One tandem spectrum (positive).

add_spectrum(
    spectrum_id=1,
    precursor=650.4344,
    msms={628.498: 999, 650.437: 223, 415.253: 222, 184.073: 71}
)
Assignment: Ion formula probably C33H65NO9P+. Much of the strong signal is not assigned to this ion. Observed at 139 s.

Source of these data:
Species: Homo sapiens
Sample metadata: material: plasma
Project: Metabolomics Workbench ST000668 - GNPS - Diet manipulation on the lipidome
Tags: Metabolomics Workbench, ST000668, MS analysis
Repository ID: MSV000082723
